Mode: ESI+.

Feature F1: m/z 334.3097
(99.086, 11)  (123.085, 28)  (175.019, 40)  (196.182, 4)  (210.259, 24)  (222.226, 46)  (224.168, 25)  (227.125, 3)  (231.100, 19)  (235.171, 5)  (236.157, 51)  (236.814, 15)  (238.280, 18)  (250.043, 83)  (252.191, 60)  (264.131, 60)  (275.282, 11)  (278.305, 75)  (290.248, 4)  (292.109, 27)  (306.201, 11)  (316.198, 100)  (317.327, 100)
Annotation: Tentative composition C20H41NNaO+. Another ion of the same compound would help confirm this. Some main peaks are unassigned, so the spectrum may be mixed. Retention time: 13.7 min.

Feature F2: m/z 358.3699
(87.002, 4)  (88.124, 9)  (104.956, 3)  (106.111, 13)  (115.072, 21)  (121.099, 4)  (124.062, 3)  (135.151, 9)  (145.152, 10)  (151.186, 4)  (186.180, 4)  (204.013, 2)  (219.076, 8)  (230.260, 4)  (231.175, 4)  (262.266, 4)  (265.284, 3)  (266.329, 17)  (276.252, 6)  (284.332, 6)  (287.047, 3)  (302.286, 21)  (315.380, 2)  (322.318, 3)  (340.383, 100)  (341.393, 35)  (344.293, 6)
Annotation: Tentative composition C22H48NO2+. Some main peaks are unassigned, so the spectrum may be mixed. Retention time: 13.7 min.

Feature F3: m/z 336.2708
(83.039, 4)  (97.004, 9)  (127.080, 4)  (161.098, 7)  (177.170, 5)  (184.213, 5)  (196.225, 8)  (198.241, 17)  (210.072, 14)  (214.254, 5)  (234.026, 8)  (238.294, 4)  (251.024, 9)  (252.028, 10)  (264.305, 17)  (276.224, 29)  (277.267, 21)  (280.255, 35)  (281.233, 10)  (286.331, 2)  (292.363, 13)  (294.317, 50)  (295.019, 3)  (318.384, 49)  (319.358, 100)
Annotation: Tentative composition C24H34N+. A better scan would help confirm this. Some main peaks are unassigned, so the spectrum may be mixed. Retention time: 13.7 min.

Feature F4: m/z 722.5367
(184.033, 30)  (291.290, 3)  (468.275, 11) [C21H43NO8P+]  (478.396, 13)  (496.357, 100)  (581.629, 2)  (704.486, 9)  (705.481, 50)
Annotation: Likely the lipid PS O-32:0 (C38H76NO9P, [M+H]+). A better scan would help confirm this. Retention time: 13.7 min.

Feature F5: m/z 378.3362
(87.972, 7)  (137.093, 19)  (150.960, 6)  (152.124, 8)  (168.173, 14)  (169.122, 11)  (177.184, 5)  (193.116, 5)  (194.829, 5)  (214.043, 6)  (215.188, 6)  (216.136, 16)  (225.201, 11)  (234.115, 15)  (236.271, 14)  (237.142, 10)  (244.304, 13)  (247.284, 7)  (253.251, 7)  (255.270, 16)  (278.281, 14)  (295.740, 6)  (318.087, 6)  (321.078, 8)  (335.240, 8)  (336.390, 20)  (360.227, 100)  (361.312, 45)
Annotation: Tentative composition C22H45NNaO2+. Another ion of the same compound would help confirm this. Some main peaks are unassigned, so the spectrum may be mixed. Retention time: 13.7 min.

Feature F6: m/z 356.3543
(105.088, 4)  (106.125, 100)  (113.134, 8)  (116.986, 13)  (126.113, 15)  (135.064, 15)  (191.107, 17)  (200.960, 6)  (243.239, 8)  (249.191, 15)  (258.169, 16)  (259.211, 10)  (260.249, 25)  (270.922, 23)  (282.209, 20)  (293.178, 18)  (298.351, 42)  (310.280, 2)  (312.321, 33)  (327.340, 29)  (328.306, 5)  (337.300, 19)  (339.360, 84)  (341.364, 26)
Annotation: Tentative composition C22H46NO2+. Some main peaks are unassigned, so the spectrum may be mixed. Retention time: 13.8 min.

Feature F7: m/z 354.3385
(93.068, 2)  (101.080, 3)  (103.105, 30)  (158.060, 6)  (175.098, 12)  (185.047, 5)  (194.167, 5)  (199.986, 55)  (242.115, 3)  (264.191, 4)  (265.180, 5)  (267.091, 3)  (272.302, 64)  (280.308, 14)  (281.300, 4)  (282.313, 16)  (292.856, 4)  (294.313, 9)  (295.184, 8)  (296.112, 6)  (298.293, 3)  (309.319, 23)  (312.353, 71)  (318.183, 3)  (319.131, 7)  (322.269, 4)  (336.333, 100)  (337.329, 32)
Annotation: Tentative composition C22H44NO2+. Some main peaks are unassigned, so the spectrum may be mixed. Retention time: 13.9 min.

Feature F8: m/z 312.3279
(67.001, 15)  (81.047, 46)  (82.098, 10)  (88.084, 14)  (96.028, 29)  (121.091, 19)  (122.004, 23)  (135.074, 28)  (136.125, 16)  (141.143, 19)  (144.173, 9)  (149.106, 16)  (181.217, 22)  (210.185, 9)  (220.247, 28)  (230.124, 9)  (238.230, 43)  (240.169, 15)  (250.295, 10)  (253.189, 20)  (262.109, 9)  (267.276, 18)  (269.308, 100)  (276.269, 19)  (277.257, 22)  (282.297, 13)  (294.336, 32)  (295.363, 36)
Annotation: Tentative composition C20H42NO+. Some main peaks are unassigned, so the spectrum may be mixed. Retention time: 13.9 min.

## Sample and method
Species: Homo sapiens
MS platform: LTQ Orbitrap Velos
Preparation in this study: Bligh-Dyer chloroform/methanol/water extraction with internal standards; reverse-phase CSH C18 LC-MS/MS on Velos Orbitrap, positive mode, 34 min gradient.
Time: 48 h
Material: cells
Strain: HEK293T
Data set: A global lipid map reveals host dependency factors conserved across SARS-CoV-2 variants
